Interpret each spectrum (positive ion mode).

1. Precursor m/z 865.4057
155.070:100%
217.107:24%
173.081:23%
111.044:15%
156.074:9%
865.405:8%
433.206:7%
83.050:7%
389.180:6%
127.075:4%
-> Ion formula probably C40H65O20+. Confidence 0.81. Observed at 338 s.
Annotated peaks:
- 83.050 C5H7O+
- 111.044 C6H7O2+
- 127.075 C7H11O2+
- 173.081 C8H13O4+
- 217.107 C10H17O5+
- 389.180 C18H29O9+
- 433.206 C20H33O10+
- 865.405 precursor

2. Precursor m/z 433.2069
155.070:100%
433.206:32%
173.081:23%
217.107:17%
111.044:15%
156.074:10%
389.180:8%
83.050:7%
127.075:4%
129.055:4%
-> Tentatively 1,4,7,14,17,20-hexaoxacyclohexacosane-8,13,21,26-tetrone, O=C1CCCCC(=O)OCCOCCOC(=O)CCCCC(=O)OCCOCCO1 (C20H32O10, [M+H]+). Class: Carboxylic acids and derivatives. Confidence 0.67. Observed at 344 s.
Annotated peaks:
- 83.050 C5H7O+
- 111.044 C6H7O2+
- 127.075 C7H11O2+
- 129.055 C6H9O3+
- 173.081 C8H13O4+
- 217.107 C10H17O5+
- 389.180 C18H29O9+
- 433.206 precursor
Possible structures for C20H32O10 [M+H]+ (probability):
- 1,4,7,14,17,20-hexaoxacyclohexacosane-8,13,21,26-tetrone, O=C1CCCCC(=O)OCCOCCOC(=O)CCCCC(=O)OCCOCCO1: 0.67
- none of these: 0.33

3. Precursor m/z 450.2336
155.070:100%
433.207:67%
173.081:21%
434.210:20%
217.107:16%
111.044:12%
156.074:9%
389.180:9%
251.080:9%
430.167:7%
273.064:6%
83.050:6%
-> Likely 1,4,7,14,17,20-hexaoxacyclohexacosane-8,13,21,26-tetrone, O=C1CCCCC(=O)OCCOCCOC(=O)CCCCC(=O)OCCOCCO1 (C20H32O10, [M+NH4]+). Class: Carboxylic acids and derivatives. Confidence 0.73. Observed at 335 s.
Annotated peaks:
- 83.050 C5H7O+
- 111.044 C6H7O2+
- 173.081 C8H13O4+
- 217.107 C10H17O5+
- 389.180 C18H29O9+
- 433.207 C20H33O10+
Possible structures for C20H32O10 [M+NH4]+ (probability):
- 1,4,7,14,17,20-hexaoxacyclohexacosane-8,13,21,26-tetrone, O=C1CCCCC(=O)OCCOCCOC(=O)CCCCC(=O)OCCOCCO1: 0.73
- none of these: 0.27

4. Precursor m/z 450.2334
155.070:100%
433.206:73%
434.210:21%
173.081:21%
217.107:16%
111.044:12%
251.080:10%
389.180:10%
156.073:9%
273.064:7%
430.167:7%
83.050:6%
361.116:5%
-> Likely 1,4,7,14,17,20-hexaoxacyclohexacosane-8,13,21,26-tetrone, O=C1CCCCC(=O)OCCOCCOC(=O)CCCCC(=O)OCCOCCO1 (C20H32O10, [M+NH4]+). Class: Carboxylic acids and derivatives. Confidence 0.73. Observed at 341 s.
Annotated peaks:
- 83.050 C5H7O+
- 111.044 C6H7O2+
- 173.081 C8H13O4+
- 217.107 C10H17O5+
- 389.180 C18H29O9+
- 433.206 C20H33O10+
Possible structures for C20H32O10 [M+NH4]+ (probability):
- 1,4,7,14,17,20-hexaoxacyclohexacosane-8,13,21,26-tetrone, O=C1CCCCC(=O)OCCOCCOC(=O)CCCCC(=O)OCCOCCO1: 0.73
- none of these: 0.27

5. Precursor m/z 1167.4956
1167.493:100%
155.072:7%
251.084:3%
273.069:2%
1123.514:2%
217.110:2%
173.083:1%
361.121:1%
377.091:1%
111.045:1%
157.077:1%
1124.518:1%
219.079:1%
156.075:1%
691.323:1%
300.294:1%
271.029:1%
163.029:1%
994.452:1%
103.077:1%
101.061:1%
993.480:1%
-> Precursor loses CO2 to 1123.514. Small ions: 103.077 C5H11O2+, 101.061 C5H9O2+. No formula scored well. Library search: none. Observed at 339 s.

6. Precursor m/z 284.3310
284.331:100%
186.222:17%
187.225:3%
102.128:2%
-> Ion formula probably C19H42N+. Confidence 0.77. Observed at 348 s.
Annotated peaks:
- 102.128 C6H16N+
- 186.222 C12H28N+
- 284.331 precursor

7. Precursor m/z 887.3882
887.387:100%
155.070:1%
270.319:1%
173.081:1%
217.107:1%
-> C40H64NaO20+; most likely C40H64O20 as [M+Na]+. No structure assigned. Another ion of the same compound would help confirm this. Confidence 0.85. Observed at 344 s.
Annotated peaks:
- 173.081 C8H13O4+
- 887.387 precursor

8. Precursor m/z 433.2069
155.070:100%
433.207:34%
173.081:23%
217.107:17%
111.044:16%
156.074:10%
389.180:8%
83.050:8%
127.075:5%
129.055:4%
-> Tentatively 1,4,7,14,17,20-hexaoxacyclohexacosane-8,13,21,26-tetrone, O=C1CCCCC(=O)OCCOCCOC(=O)CCCCC(=O)OCCOCCO1 (C20H32O10, [M+H]+). Class: Carboxylic acids and derivatives. Confidence 0.67. Observed at 339 s.
Annotated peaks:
- 83.050 C5H7O+
- 111.044 C6H7O2+
- 127.075 C7H11O2+
- 129.055 C6H9O3+
- 173.081 C8H13O4+
- 217.107 C10H17O5+
- 389.180 C18H29O9+
- 433.207 precursor
Possible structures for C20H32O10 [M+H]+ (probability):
- 1,4,7,14,17,20-hexaoxacyclohexacosane-8,13,21,26-tetrone, O=C1CCCCC(=O)OCCOCCOC(=O)CCCCC(=O)OCCOCCO1: 0.67
- none of these: 0.33

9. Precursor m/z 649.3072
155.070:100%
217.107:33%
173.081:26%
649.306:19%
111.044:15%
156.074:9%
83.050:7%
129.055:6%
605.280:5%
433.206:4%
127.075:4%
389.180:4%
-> Ion formula probably C30H49O15+. Confidence 0.66. Observed at 340 s.
Annotated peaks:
- 83.050 C5H7O+
- 111.044 C6H7O2+
- 127.075 C7H11O2+
- 129.055 C6H9O3+
- 173.081 C8H13O4+
- 217.107 C10H17O5+
- 389.180 C18H29O9+
- 433.206 C20H33O10+
- 605.280 C28H45O14+
- 649.306 precursor
Possible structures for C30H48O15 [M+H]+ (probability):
- O=C1CCCCC(=O)OCCOCCOC(=O)CCCCC(=O)OCCOCCOC(=O)CCCCC(=O)OCCOCCO1 (in silico): 0.22
- none of these: 0.78

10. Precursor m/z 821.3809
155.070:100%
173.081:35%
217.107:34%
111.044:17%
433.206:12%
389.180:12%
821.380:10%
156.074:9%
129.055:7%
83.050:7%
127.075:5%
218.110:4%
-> Ion formula probably C38H61O19+. Confidence 0.58. Observed at 333 s.
Annotated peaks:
- 83.050 C5H7O+
- 111.044 C6H7O2+
- 127.075 C7H11O2+
- 129.055 C6H9O3+
- 173.081 C8H13O4+
- 217.107 C10H17O5+
- 389.180 C18H29O9+
- 433.206 C20H33O10+
- 821.380 precursor
Possible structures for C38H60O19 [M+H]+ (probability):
- O=C1CCCCC(=O)OCCOCCOC(=O)CCCCC(=O)OCCOC(=O)CCCCC(=O)OCCOCCOC(=O)CCCCC(=O)OCCOCCO1 (in silico): 0.18
- none of these: 0.82

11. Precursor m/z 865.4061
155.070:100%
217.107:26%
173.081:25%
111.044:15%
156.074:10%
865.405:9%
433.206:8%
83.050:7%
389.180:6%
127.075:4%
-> Ion formula probably C40H65O20+. Confidence 0.81. Observed at 332 s.
Annotated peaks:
- 83.050 C5H7O+
- 111.044 C6H7O2+
- 127.075 C7H11O2+
- 173.081 C8H13O4+
- 217.107 C10H17O5+
- 389.180 C18H29O9+
- 433.206 C20H33O10+
- 865.405 precursor

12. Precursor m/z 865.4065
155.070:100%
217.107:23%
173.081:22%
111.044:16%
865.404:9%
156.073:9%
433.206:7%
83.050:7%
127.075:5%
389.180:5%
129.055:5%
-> Ion formula probably C40H65O20+. Confidence 0.81. Observed at 344 s.
Annotated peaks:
- 83.050 C5H7O+
- 111.044 C6H7O2+
- 127.075 C7H11O2+
- 129.055 C6H9O3+
- 173.081 C8H13O4+
- 217.107 C10H17O5+
- 389.180 C18H29O9+
- 433.206 C20H33O10+
- 865.404 precursor

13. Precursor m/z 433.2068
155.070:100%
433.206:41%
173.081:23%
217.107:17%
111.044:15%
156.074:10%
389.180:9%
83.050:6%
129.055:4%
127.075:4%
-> Tentatively 1,4,7,14,17,20-hexaoxacyclohexacosane-8,13,21,26-tetrone, O=C1CCCCC(=O)OCCOCCOC(=O)CCCCC(=O)OCCOCCO1 (C20H32O10, [M+H]+). Class: Carboxylic acids and derivatives. Confidence 0.67. Observed at 350 s.
Annotated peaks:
- 83.050 C5H7O+
- 111.044 C6H7O2+
- 127.075 C7H11O2+
- 129.055 C6H9O3+
- 173.081 C8H13O4+
- 217.107 C10H17O5+
- 389.180 C18H29O9+
- 433.206 precursor
Possible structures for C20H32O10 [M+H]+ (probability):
- 1,4,7,14,17,20-hexaoxacyclohexacosane-8,13,21,26-tetrone, O=C1CCCCC(=O)OCCOCCOC(=O)CCCCC(=O)OCCOCCO1: 0.67
- none of these: 0.33

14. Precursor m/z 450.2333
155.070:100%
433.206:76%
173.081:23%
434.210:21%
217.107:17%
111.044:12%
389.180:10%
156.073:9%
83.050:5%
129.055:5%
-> Likely 1,4,7,14,17,20-hexaoxacyclohexacosane-8,13,21,26-tetrone, O=C1CCCCC(=O)OCCOCCOC(=O)CCCCC(=O)OCCOCCO1 (C20H32O10, [M+NH4]+). Class: Carboxylic acids and derivatives. Confidence 0.74. Observed at 348 s.
Annotated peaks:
- 83.050 C5H7O+
- 111.044 C6H7O2+
- 129.055 C6H9O3+
- 173.081 C8H13O4+
- 217.107 C10H17O5+
- 389.180 C18H29O9+
- 433.206 C20H33O10+
Possible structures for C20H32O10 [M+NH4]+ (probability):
- 1,4,7,14,17,20-hexaoxacyclohexacosane-8,13,21,26-tetrone, O=C1CCCCC(=O)OCCOCCOC(=O)CCCCC(=O)OCCOCCO1: 0.74
- none of these: 0.26

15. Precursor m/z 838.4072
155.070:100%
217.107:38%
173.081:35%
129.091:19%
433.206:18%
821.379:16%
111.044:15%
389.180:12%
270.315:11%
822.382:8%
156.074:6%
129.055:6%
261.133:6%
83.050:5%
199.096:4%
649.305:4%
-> C38H64NO19+; most likely C38H60O19 as [M+NH4]+. No structure assigned. Confidence 0.89. Observed at 334 s.
Annotated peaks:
- 83.050 C5H7O+
- 111.044 C6H7O2+
- 129.055 C6H9O3+
- 129.091 C7H13O2+
- 173.081 C8H13O4+
- 199.096 C10H15O4+
- 217.107 C10H17O5+
- 261.133 C12H21O6+
- 270.315 C18H40N+
- 389.180 C18H29O9+
- 433.206 C20H33O10+
- 649.305 C30H49O15+
- 821.379 C38H61O19+
- 822.382 C37H60NO19+

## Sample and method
Organism or sample type: Homo sapiens
Acquired on: Q Exactive
Study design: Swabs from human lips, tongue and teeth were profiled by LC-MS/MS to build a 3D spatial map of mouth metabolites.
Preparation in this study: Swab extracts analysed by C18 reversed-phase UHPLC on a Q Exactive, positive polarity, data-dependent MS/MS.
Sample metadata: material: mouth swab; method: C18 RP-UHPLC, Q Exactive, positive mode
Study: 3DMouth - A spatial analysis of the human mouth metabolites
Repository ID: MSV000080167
